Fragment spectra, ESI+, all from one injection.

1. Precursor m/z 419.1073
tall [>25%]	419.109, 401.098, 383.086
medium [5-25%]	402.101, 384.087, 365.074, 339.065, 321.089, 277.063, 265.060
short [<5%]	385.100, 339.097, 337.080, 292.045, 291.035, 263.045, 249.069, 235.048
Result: Ion formula probably C19H19N2O9+. Confidence 0.67. Retention 39 s.
Peaks:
- 419.109 precursor
- 401.098 C19H17N2O8+ (H2O lost)
- 383.086 C19H15N2O7+ (2 H2O lost)
- 339.097 C18H15N2O5+ (CH4O4 lost)
- 337.080 C18H13N2O5+ (CH6O4 lost)
- 292.045 C13H10NO7+ (C6H9NO2 lost)
- 265.060 C15H9N2O3+ (C4H10O6 lost)

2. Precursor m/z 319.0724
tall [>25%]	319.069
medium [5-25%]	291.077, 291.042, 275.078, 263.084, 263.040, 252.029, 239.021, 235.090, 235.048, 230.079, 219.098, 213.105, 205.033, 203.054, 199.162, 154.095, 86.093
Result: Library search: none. No formula scored well. Losses from the precursor: CO to 291.077, C2H4 to 291.042. Retention 40 s.

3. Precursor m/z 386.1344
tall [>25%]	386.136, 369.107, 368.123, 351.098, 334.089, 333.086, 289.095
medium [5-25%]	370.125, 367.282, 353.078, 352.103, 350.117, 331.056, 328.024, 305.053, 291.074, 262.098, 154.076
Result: Ion formula probably C19H20N3O6+. Confidence 0.70. Retention 44 s.
Peaks:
- 386.136 precursor
- 369.107 C19H17N2O6+ (NH3 lost)
- 368.123 C19H18N3O5+ (H2O lost)
- 351.098 C19H15N2O5+ (H2O + NH3 lost)
- 333.086 C19H13N2O4+ (2 H2O + NH3 lost)
- 305.053 C17H9N2O4+ (C2H11NO2 lost)
- 289.095 C15H15NO5+•
- 262.098 C16H12N3O+ (C3H8O5 lost)

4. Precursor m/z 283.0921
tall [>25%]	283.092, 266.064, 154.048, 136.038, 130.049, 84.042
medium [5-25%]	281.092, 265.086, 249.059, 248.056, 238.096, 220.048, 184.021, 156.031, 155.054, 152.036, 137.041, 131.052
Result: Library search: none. No formula scored well. Losses from the precursor: NH3 to 266.064, H2O + NH3 to 248.056, C5H7NO3 to 154.048. Retention 38 s.

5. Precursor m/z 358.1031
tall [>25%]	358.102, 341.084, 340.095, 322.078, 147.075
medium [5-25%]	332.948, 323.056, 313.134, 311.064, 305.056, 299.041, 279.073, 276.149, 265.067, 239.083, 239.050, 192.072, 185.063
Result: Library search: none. No formula scored well. Retention 54 s.

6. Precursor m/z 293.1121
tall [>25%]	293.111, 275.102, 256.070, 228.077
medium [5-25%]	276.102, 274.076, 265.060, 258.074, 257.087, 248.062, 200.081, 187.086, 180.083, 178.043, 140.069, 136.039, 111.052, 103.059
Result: Ion formula probably C14H17N2O5+. This scan alone may not settle the call. Retention 52 s.

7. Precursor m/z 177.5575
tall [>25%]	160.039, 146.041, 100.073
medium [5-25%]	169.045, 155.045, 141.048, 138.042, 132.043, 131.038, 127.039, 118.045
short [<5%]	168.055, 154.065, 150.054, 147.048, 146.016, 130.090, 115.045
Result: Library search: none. No formula scored well. Retention 36 s.

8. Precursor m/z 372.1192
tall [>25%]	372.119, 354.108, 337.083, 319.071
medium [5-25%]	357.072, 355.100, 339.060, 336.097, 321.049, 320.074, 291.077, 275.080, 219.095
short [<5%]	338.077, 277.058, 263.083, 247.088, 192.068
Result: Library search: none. Formula candidates: C18H18N3O6+ (score 0.84, explains 63%); C13H23N3NaO6S+ (score 0.11, explains 72%). Top candidate: [M+H]+ of C18H17N3O6. Assuming C18H18N3O6+: peaks explained: 354.108 C18H16N3O5+, 338.077 C17H12N3O5+, 337.083 C18H13N2O5+, 336.097 C18H14N3O4+, 319.071 C18H11N2O4+, 291.077 C17H11N2O3+, 275.080 C17H11N2O2+, 247.088 C16H11N2O+. Losses from the precursor: H2O to 354.108, H2O + NH3 to 337.083, 2 H2O to 336.097. Retention 34 s.

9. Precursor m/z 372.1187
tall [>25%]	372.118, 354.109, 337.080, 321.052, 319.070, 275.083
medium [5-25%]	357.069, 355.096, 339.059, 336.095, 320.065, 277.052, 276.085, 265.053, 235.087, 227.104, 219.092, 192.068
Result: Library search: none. No formula scored well. Losses from the precursor: H2O to 354.109, H2O + NH3 to 337.080, 2 H2O to 336.095. Retention 33 s.

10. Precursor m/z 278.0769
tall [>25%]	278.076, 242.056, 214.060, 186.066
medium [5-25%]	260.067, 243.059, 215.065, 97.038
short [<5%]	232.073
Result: Ion C12H12N3O5+, likely [M+H]+ of C12H11N3O5; structure open. Confidence 0.84. Retention 34 s.
Peaks:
- 278.076 precursor
- 260.067 C12H10N3O4+ (H2O lost)
- 242.056 C12H8N3O3+ (2 H2O lost)
- 214.060 C11H8N3O2+ (CH2O2 + H2O lost)
- 186.066 C10H8N3O+ (C2H4O4 lost)

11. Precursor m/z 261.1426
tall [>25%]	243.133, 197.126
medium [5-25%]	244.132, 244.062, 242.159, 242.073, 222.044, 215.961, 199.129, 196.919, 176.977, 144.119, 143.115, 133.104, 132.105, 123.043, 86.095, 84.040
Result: Composition C11H21N2O5+; not identified further. This scan alone may not settle the call. Retention 53 s.

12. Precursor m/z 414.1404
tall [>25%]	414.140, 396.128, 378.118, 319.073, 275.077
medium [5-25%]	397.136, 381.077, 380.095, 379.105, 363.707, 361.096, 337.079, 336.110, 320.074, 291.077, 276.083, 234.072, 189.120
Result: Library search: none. Formula candidates: C18H23F2N3O4P+ (score 0.58, explains 85%). Top candidate: [M+H]+ of C18H22F2N3O4P. Assuming C18H23F2N3O4P+: assigned ions: 396.128 C18H21F2N3O3P+, 380.095 C17H17F2N3O3P+, 337.079 C17H16F2O3P+, 336.110 C15H19N3O4P+. Losses from the precursor: H2O to 396.128, 2 H2O to 378.118. Retention 51 s.

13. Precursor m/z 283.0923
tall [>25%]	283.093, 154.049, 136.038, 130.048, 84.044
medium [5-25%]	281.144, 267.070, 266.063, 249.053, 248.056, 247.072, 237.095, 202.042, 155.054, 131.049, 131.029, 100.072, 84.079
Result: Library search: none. No formula scored well. Losses from the precursor: C5H7NO3 to 154.049. Low-mass fragments fit 84.044 C4H6NO+. Retention 39 s.

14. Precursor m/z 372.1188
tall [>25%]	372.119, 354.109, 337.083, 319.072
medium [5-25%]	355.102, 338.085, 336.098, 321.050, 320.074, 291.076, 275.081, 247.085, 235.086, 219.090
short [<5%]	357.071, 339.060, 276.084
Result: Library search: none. Formula candidates: C18H18N3O6+ (score 0.80, explains 70%). Top candidate: [M+H]+ of C18H17N3O6. Assuming C18H18N3O6+: assigned ions: 354.109 C18H16N3O5+, 337.083 C18H13N2O5+, 336.098 C18H14N3O4+, 319.072 C18H11N2O4+, 291.076 C17H11N2O3+, 275.081 C17H11N2O2+, 247.085 C16H11N2O+, 235.086 C15H11N2O+, 219.090 C15H11N2+. Losses from the precursor: H2O to 354.109, H2O + NH3 to 337.083, 2 H2O to 336.098. Retention 36 s.

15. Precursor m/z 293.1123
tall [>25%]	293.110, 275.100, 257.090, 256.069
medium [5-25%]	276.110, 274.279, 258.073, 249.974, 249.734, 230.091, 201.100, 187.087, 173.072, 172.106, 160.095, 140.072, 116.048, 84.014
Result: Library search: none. No formula scored well. Losses from the precursor: H2O to 275.100, 2 H2O to 257.090. Retention 54 s.

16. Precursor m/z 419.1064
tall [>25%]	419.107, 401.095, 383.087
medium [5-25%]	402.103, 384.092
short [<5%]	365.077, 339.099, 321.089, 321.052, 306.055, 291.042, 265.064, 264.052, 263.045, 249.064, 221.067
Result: Ion formula probably C19H19N2O9+. Confidence 0.67. Retention 40 s.
Peaks:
- 419.107 precursor
- 402.103 C19H18N2O8+•
- 401.095 C19H17N2O8+ (H2O lost)
- 383.087 C19H15N2O7+ (2 H2O lost)
- 365.077 C19H13N2O6+ (3 H2O lost)
- 339.099 C18H15N2O5+ (CH4O4 lost)

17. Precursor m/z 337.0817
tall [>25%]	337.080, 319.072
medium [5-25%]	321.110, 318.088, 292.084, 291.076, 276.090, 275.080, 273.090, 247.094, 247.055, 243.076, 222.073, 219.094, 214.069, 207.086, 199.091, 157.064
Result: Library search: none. Formula candidates: C13H18N2NaO5S+ (score 0.13, explains 79%). Losses from the precursor: H2O to 319.072, CH2O2 to 291.076. Retention 36 s.

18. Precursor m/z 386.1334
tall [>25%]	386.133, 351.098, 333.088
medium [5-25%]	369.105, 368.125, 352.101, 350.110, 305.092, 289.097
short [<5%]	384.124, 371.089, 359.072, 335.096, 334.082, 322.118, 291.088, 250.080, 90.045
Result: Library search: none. No formula scored well. Losses from the precursor: NH3 to 369.105, 2 H2O to 350.110, CH2O2 + H2O to 322.118. Retention 45 s.

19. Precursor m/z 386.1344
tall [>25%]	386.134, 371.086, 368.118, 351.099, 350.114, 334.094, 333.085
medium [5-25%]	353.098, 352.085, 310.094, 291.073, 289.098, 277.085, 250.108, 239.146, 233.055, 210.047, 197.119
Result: Ion formula probably C19H20N3O6+. Confidence 0.57. Retention 43 s.
Peaks:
- 386.134 precursor
- 353.098 C18H15N3O5+•
- 351.099 C19H15N2O5+ (H2O + NH3 lost)
- 350.114 C19H16N3O4+ (2 H2O lost)
- 334.094 C19H14N2O4+•
- 333.085 C19H13N2O4+ (2 H2O + NH3 lost)
- 310.094 C17H14N2O4+•
- 291.073 C14H13NO6+•
- 289.098 C18H13N2O2+ (CH7NO4 lost)
- 277.085 C18H13O3+ (CH7N3O3 lost)
- 250.108 C13H16NO4+ (C6H4N2O2 lost)
- 233.055 C11H9N2O4+ (C8H11NO2 lost)
- 197.119 C14H15N+•

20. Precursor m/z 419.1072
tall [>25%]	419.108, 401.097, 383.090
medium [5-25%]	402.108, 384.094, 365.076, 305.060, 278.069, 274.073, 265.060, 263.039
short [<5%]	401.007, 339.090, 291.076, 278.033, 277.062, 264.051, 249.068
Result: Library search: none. No formula scored well. Losses from the precursor: H2O to 401.097, 3 H2O to 365.076. Retention 34 s.

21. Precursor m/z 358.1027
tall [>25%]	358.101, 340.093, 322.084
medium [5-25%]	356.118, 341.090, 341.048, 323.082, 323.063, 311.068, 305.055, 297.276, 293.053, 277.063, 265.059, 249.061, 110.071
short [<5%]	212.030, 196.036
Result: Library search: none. Formula candidates: C15H21NO7P+ (score 0.61, explains 63%). Top candidate: [M+H]+ of C15H20NO7P. Assuming C15H21NO7P+: fragments: 340.093 C15H19NO6P+, 322.084 C15H17NO5P+, 311.068 C14H16O6P+, 305.055 C15H14O5P+, 277.063 C14H14O4P+, 196.036 C5H11NO5P+. Losses from the precursor: H2O to 340.093. Retention 55 s.

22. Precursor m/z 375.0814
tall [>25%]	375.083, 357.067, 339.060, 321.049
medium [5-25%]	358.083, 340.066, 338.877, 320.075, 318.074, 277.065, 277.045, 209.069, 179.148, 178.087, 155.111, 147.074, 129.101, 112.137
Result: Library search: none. No formula scored well. Losses from the precursor: 2 H2O to 339.060, 3 H2O to 321.049. Retention 33 s.

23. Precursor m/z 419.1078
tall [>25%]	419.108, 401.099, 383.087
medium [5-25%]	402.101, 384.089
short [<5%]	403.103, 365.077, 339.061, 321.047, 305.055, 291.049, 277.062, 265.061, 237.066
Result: Ion formula probably C19H19N2O9+. Confidence 0.67. Retention 41 s.
Peaks:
- 419.108 precursor
- 401.099 C19H17N2O8+ (H2O lost)
- 383.087 C19H15N2O7+ (2 H2O lost)
- 365.077 C19H13N2O6+ (3 H2O lost)
- 339.061 C17H11N2O6+ (C2H8O3 lost)
- 305.055 C17H9N2O4+ (C2H10O5 lost)
- 291.049 C14H11O7+ (C5H8N2O2 lost)
- 277.062 C16H9N2O3+ (C3H10O6 lost)
- 265.061 C15H9N2O3+ (C4H10O6 lost)
- 237.066 C14H9N2O2+ (C5H10O7 lost)

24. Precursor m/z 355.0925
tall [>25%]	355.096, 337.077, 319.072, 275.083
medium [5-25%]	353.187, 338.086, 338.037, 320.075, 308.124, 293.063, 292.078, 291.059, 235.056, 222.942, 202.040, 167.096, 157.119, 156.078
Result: Ion formula probably C18H15N2O6+. Retention 39 s.

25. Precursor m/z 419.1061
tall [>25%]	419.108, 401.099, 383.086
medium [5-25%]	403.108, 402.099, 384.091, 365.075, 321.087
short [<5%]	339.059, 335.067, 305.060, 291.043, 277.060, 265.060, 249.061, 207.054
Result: Ion formula probably C19H19N2O9+. Confidence 0.67. Retention 39 s.
Peaks:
- 419.108 precursor
- 401.099 C19H17N2O8+ (H2O lost)
- 383.086 C19H15N2O7+ (2 H2O lost)
- 365.075 C19H13N2O6+ (3 H2O lost)
- 339.059 C17H11N2O6+ (C2H8O3 lost)
- 335.067 C18H11N2O5+ (CH8O4 lost)
- 321.087 C18H13N2O4+ (CH6O5 lost)
- 305.060 C10H13N2O9+ (C9H6 lost)
- 291.043 C9H11N2O9+ (C10H8 lost)
- 277.060 C16H9N2O3+ (C3H10O6 lost)
- 265.060 C15H9N2O3+ (C4H10O6 lost)
- 249.061 C9H13O8+ (C10H6N2O lost)
- 207.054 C13H7N2O+

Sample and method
Species: Homo sapiens
Instrument: maXis
Study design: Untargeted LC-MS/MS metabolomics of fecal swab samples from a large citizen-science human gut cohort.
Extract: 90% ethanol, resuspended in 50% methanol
Material: feces
Clinical group: unhealthy (not otherwise specified)
Study: AmericanGut3K dataset
Tags: Fecal
MassIVE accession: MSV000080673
